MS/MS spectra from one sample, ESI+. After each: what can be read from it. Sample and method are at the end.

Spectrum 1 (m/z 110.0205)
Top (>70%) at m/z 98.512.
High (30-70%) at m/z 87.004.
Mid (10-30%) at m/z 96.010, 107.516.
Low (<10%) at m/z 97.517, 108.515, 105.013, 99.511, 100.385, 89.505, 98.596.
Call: Probably not a sample metabolite as such: magnesium adduct ion, MgC2H4N3O+. A better scan would help confirm this. (p = 0.89). Observed at 1.5 min.

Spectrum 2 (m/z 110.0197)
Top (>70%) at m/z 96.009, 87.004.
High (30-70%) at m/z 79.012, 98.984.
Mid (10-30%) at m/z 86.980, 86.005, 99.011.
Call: Probably not a sample metabolite as such: magnesium adduct ion, MgC2H7O2Na+. A better scan would help confirm this. (p = 0.78). Observed at 0.6 min.

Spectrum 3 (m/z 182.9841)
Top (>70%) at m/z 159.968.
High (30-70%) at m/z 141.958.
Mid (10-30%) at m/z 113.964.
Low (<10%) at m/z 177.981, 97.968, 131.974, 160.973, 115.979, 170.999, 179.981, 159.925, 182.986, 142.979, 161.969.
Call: Likely inorganic or metal-containing ion. (p = 0.80). Observed at 1.3 min.

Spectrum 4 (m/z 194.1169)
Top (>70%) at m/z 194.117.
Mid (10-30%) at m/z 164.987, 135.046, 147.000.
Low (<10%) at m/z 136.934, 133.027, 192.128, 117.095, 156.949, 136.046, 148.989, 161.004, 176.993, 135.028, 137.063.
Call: The ion is C11H16NO2+. A better scan would help confirm this. Observed at 1.4 min.

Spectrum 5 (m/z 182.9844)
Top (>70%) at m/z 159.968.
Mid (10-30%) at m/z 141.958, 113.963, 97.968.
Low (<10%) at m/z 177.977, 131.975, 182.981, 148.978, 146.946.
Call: Likely inorganic or metal-containing ion. (p = 0.80). Observed at 0.7 min.

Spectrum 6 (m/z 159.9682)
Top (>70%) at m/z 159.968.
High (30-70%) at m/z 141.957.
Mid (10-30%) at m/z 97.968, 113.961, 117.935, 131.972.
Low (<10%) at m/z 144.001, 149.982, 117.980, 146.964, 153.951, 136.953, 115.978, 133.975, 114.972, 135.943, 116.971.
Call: Likely inorganic or metal-containing ion. (p = 0.80). Observed at 1.0 min.

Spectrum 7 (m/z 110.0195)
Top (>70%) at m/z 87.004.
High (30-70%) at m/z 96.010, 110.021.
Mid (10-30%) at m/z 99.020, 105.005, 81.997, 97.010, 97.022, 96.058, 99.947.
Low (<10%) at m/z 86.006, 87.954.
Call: Probably not a sample metabolite as such: magnesium adduct ion, MgC2H7O2Na+. A better scan would help confirm this. (p = 0.80). Observed at 1.6 min.

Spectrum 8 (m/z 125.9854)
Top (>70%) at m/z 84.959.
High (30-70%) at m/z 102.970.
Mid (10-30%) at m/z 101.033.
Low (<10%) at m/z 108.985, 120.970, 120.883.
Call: Probably not a sample metabolite as such: calcium adduct ion, CaC3H4NO2+. A better scan would help confirm this. (p = 0.75). Observed at 0.8 min.

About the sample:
Sample origin: Mus musculus
Acquired on: maXis
Preparation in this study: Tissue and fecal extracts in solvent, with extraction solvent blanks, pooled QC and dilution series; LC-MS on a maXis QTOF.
Material: feces
Treatment: Streptococcus with saline
Data set: CalTech murine model autism study
